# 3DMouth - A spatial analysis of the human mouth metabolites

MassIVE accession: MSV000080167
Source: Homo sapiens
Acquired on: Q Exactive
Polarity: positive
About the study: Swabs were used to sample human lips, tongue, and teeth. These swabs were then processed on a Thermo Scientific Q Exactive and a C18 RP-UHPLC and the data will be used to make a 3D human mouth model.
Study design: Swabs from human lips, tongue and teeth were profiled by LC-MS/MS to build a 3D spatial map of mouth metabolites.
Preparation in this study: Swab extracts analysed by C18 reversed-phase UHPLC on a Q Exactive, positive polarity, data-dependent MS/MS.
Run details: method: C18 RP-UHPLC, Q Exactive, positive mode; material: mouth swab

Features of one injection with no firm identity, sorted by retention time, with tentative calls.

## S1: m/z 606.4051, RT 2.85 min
103.076   100 [C5H11O2+]
89.060   93 [C4H9O2+]
133.086   72
147.101   44 [C7H15O3+]
606.405   34 [C27H60NO13+ (precursor)]
177.112   23 [C8H17O4+]
87.044   11 [C4H7O2+]
561.348   10 [C25H53O13+ (loss of C2H7N)]
117.093   6 [C6H13O2+]
134.091   5
90.063   4
148.105   4
Result: C27H60NO13+; most likely C27H56O13 as [M+NH4]+. No structure assigned. Likely class: Organooxygen compounds. Confidence 0.73.
Ranked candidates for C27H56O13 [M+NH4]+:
  0.40 CCOCCOCCOCCOCCOCCOCCOCCOCCOCCOCCOCCOCCOC
  0.06 CCCOCCOCCOCCOCCOCCOCCOCCOCCOCCOCCOCCOCCO
  0.54 something else

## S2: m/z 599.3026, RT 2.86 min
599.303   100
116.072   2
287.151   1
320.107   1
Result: Ion formula C25H52KO13+; adduct and structure open. Another ion of the same compound would help confirm this.

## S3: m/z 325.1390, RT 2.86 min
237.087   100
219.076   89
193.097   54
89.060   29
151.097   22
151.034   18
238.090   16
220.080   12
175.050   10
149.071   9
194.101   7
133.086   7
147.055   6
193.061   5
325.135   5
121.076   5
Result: Mass differences fit C5H8O4 to 193.097. Fragments with one fitting formula: 89.060 C4H9O2+. Often a marker: 89.060 (polyethylene glycol unit); isomers are possible. Tentative formulas, best first: C15H21N2O6+ 0.14.

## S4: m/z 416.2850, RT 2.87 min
103.076   100 [C5H11O2+]
147.102   37 [C7H15O3+]
89.060   28 [C4H9O2+]
123.092   22
133.086   20
297.134   15
149.071   12
370.223   11
242.994   9
100.077   9
155.070   8
315.151   7
371.226   7 [C16H35O9+ (loss of C2H7N)]
173.081   7
416.285   6 [C18H42NO9+ (precursor)]
298.139   6
167.084   5
104.079   5
Result: [M+NH4]+ of C18H38O9; a weak lead is COCCOCCOCCOCCOCCOCCOCCOCCOC or something close to it. Confidence 0.51.
Ranked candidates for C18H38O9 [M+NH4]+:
  0.36 COCCOCCOCCOCCOCCOCCOCCOCCOC
  0.64 something else

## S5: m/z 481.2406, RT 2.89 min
481.241   100 [C20H42KO10+ (precursor)]
100.077   5
155.072   4
173.082   2
217.108   2 [C10H17O5+]
89.061   1 [C4H9O2+]
383.149   1 [C17H28KO7+ (loss of C3H14O3)]
307.883   1
448.974   1
98.098   1
381.825   1
133.087   1
405.073   1
Result: Ion formula probably C20H42KO10+. Another ion of the same compound would help confirm this. Confidence 0.85.

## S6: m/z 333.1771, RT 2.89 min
333.178   100 [C16H26N2NaO4+ (precursor)]
189.100   63 [C9H14N2NaO+]
190.103   8
202.107   7
216.126   6
123.117   6 [C9H15+]
143.094   6
233.093   6
311.142   5
99.046   3 [C5H7O2+]
89.061   3
81.071   3 [C6H9+]
159.067   3 [C7H11O4+]
288.033   3
Result: C16H26N2NaO4+; most likely C16H26N2O4 as [M+Na]+. No structure assigned. Likely class: Benzene and substituted derivatives. Another ion of the same compound would help confirm this. Confidence 0.85.

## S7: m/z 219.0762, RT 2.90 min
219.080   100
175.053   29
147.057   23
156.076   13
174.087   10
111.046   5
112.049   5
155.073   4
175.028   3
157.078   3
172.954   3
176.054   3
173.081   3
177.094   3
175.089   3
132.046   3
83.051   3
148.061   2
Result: Unassigned.

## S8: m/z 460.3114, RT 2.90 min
103.076   100 [C5H11O2+]
147.101   36 [C7H15O3+]
460.311   10 [C20H46NO10+ (precursor)]
89.060   6 [C4H9O2+]
104.079   6
133.086   4
Result: Likely COCCOCCOCCOCCOCCOCCOCCOCCOCCOC (C20H42O10, [M+NH4]+). Confidence 0.74.
Ranked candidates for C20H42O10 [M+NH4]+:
  0.74 COCCOCCOCCOCCOCCOCCOCCOCCOCCOC
  0.26 something else

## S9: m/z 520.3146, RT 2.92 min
103.076   100 [C5H11O2+]
147.047   37 [C6H11O2S+]
147.101   28 [C7H15O3+]
191.073   19 [C8H15O3S+]
95.016   11 [C2H7O2S+]
235.099   9
104.079   6
165.058   5 [C6H13O3S+]
121.032   5 [C4H9O2S+]
89.060   5 [C4H9O2+]
179.073   4 [C7H15O3S+]
135.047   4 [C5H11O2S+]
Result: Ion formula probably C22H50NO10S+. Confidence 0.85.

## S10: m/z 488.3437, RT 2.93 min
103.076   100 [C5H11O2+]
147.101   43 [C7H15O3+]
89.060   42 [C4H9O2+]
488.343   35 [C22H50NO10+ (precursor)]
133.086   26
193.097   22
87.045   12 [C4H7O2+]
177.112   8 [C8H17O4+]
341.215   8 [C15H33O8+]
149.071   7
473.304   5
Result: Ion formula C22H50NO10+; adduct and structure open. Likely class: Organooxygen compounds. A better scan would help confirm this. Confidence 0.96.

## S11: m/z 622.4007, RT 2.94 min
103.076   100 [C5H11O2+]
89.060   93 [C4H9O2+]
133.086   59
147.101   34 [C7H15O3+]
177.112   18 [C8H17O4+]
87.045   14 [C4H7O2+]
104.079   6
117.091   6 [C6H13O2+]
134.089   5
131.070   4 [C6H11O3+]
605.373   4 [C27H57O14+ (loss of NH3)]
Result: Tentatively COCCOCCOCCOCCOCCOCCOCCOCCOCCOCCOCCOCCOCCO (C27H56O14, [M+NH4]+). Confidence 0.65.
Ranked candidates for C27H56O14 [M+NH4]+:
  0.65 COCCOCCOCCOCCOCCOCCOCCOCCOCCOCCOCCOCCOCCO
  0.35 something else

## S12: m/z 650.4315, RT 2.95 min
103.077   100 [C5H11O2+]
89.060   93 [C4H9O2+]
133.088   71
147.102   45 [C7H15O3+]
650.431   31 [C29H64NO14+ (precursor)]
177.112   26 [C8H17O4+]
87.045   13 [C4H7O2+]
129.104   10
605.387   8
84.082   8
155.072   7
387.159   7
104.080   6
134.091   6
117.093   6 [C6H13O2+]
173.131   5 [C13H17+]
Result: C29H64NO14+; most likely C29H60O14 as [M+NH4]+. No structure assigned. Confidence 0.85.
Ranked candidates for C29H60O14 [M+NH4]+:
  0.30 CCOCCOCCOCCOCCOCCOCCOCCOCCOCCOCCOCCOCCOCCOC
  0.70 something else

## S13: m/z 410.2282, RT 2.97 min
365.170   100 [C18H25N2O6+ (loss of C2H7N)]
259.107   49
155.070   46
366.174   26
213.102   16 [C13H13N2O+]
260.111   10
193.097   10 [C10H13N2O2+]
175.050   9 [C9H7N2O2+]
215.118   8 [C13H15N2O+]
89.060   8 [C4H9O2+]
149.071   8 [C8H9N2O+]
241.097   8
111.044   8 [C6H7O2+]
321.144   7 [C16H21N2O5+ (loss of C4H11NO)]
303.134   6
277.155   6 [C15H21N2O3+]
173.081   6
231.112   6 [C13H15N2O2+]
Result: Ion formula probably C20H32N3O6+. Confidence 0.53.

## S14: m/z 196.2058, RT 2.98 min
196.206   100 [C13H26N+ (precursor)]
114.128   20 [C7H16N+ (loss of C6H10)]
83.086   6 [C6H11+]
115.131   2
Result: Likely N,N-Dicyclohexylmethylamine, CN(C1CCCCC1)C1CCCCC1 (C13H25N, [M+H]+). Confidence 0.88.
Ranked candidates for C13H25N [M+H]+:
  0.88 N,N-Dicyclohexylmethylamine, CN(C1CCCCC1)C1CCCCC1
  0.05 N-hept-6-enylcyclohexanamine, C=CCCCCCNC1CCCCC1
  0.07 something else

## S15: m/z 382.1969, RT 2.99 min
365.170   100 [C18H25N2O6+ (loss of NH3)]
155.070   53
259.107   51
366.173   26
213.102   19
193.097   14 [C10H13N2O2+]
175.050   11 [C9H7N2O2+]
111.044   11 [C6H7O2+]
149.071   11 [C8H9N2O+]
260.111   11
241.097   9
215.118   9 [C13H15N2O+]
231.112   8 [C13H15N2O2+]
217.107   7 [C10H17O5+]
173.081   7
277.154   7 [C15H21N2O3+]
303.134   7 [C16H19N2O4+ (loss of C2H9NO2)]
321.144   7 [C16H21N2O5+ (loss of C2H7NO)]
Result: Ion formula probably C18H28N3O6+. A better scan would help confirm this. Confidence 0.71.

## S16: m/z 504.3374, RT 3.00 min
103.076   100 [C5H11O2+]
147.101   36 [C7H15O3+]
504.337   10 [C22H50NO11+ (precursor)]
104.079   7
89.060   7 [C4H9O2+]
133.086   5
Result: Tentatively COCCOCCOCCOCCOCCOCCOCCOCCOCCOCCOC (C22H46O11, [M+NH4]+). Confidence 0.61.
Ranked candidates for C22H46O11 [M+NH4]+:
  0.61 COCCOCCOCCOCCOCCOCCOCCOCCOCCOCCOC
  0.39 something else

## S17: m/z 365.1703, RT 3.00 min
155.070   100
259.107   77 [C14H15N2O3+]
365.170   49 [C18H25N2O6+ (precursor)]
213.102   41 [C13H13N2O+]
175.050   23 [C9H7N2O2+]
193.097   23 [C10H13N2O2+]
111.044   23 [C6H7O2+]
149.071   19 [C8H9N2O+]
215.118   17 [C13H15N2O+]
241.097   17
231.112   16 [C13H15N2O2+]
260.111   14
277.154   11 [C15H21N2O3+ (loss of C3H4O3)]
173.081   11
83.050   10 [C5H7O+]
156.073   10
303.133   10 [C16H19N2O4+ (loss of C2H6O2)]
321.144   8 [C16H21N2O5+ (loss of C2H4O)]
Result: C18H25N2O6+; most likely C18H24N2O6 as [M+H]+. No structure assigned. Confidence 0.89.

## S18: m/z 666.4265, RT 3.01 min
103.076   100 [C5H11O2+]
89.060   100 [C4H9O2+]
133.086   66
147.101   38 [C7H15O3+]
177.112   19 [C8H17O4+]
87.045   17 [C4H7O2+]
117.091   7 [C6H13O2+]
104.079   6
134.089   5
90.063   5
131.070   5 [C6H11O3+]
666.426   4 [C29H64NO15+ (precursor)]
Result: Likely COCCOCCOCCOCCOCCOCCOCCOCCOCCOCCOCCOCCOCCOCCO (C29H60O15, [M+NH4]+). Confidence 0.72.
Ranked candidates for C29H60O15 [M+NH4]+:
  0.72 COCCOCCOCCOCCOCCOCCOCCOCCOCCOCCOCCOCCOCCOCCO
  0.28 something else

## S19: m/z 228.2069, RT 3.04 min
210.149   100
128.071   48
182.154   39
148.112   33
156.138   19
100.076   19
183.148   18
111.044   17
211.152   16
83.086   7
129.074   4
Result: Ion formula probably C12H26N3O+. A better scan would help confirm this. Much of the strong signal is not assigned to this ion.

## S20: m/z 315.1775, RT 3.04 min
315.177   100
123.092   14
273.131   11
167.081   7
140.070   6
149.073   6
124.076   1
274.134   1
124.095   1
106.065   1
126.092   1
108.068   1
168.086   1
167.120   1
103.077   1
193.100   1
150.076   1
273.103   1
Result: Ion formula C14H28NaO6+; adduct and structure open. Another ion of the same compound would help confirm this.

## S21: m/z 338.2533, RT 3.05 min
89.060   100 [C4H9O2+]
338.253   51 [C16H36NO6+ (precursor)]
87.045   49 [C4H7O2+]
133.086   48
177.113   25 [C8H17O4+]
149.071   25
103.077   13 [C5H11O2+]
155.072   11
217.110   10
192.079   6
99.045   5 [C5H7O2+]
147.103   5 [C7H15O3+]
173.083   4
Result: Ion formula probably C16H36NO6+. Confidence 0.72.

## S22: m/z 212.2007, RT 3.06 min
212.201   100 [C13H26NO+ (precursor)]
130.123   52 [C7H16NO+ (loss of C6H10)]
112.112   47 [C7H14N+]
100.112   18 [C6H14N+]
83.086   12 [C6H11+]
113.060   11
85.065   10 [C5H9O+]
131.126   5
113.116   4
88.076   2 [C4H10NO+]
Result: C13H26NO+; most likely C13H25NO as [M+H]+. No structure assigned. Confidence 0.73.

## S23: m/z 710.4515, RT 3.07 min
89.060   100 [C4H9O2+]
103.076   98 [C5H11O2+]
133.086   65
147.101   36 [C7H15O3+]
87.045   19 [C4H7O2+]
177.112   17 [C8H17O4+]
117.091   7 [C6H13O2+]
104.079   6
131.070   5 [C6H11O3+]
134.089   5
90.063   5
Result: Tentatively COCCOCCOCCOCCOCCOCCOCCOCCOCCOCCOCCOCCOCCOCCOCCO (C31H64O16, [M+NH4]+). Likely class: Organooxygen compounds. Confidence 0.62.
Ranked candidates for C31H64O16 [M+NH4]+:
  0.62 COCCOCCOCCOCCOCCOCCOCCOCCOCCOCCOCCOCCOCCOCCOCCO
  0.38 something else

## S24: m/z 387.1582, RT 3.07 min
387.157   100 [C20H23N2O6+ (precursor)]
155.070   7
173.081   2
89.061   1 [C4H9O2+]
217.110   1
219.076   1 [C11H11N2O3+]
111.044   1 [C6H7O2+]
237.087   1 [C11H13N2O4+]
133.086   1
331.172   1
343.162   1 [C19H23N2O4+ (loss of CO2)]
195.126   1
Result: Ion formula probably C20H23N2O6+. Confidence 0.63.

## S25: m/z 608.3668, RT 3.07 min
103.076   100 [C5H11O2+]
147.047   44 [C6H11O2S+]
147.101   32 [C7H15O3+]
191.073   21 [C8H15O3S+]
95.016   15 [C2H7O2S+]
235.099   10
89.060   7 [C4H9O2+]
165.058   6 [C6H13O3S+]
104.079   6
121.032   5 [C4H9O2S+]
133.086   5
117.091   5 [C6H13O2+]
Result: Ion formula probably C26H58NO12S+. Confidence 0.85.
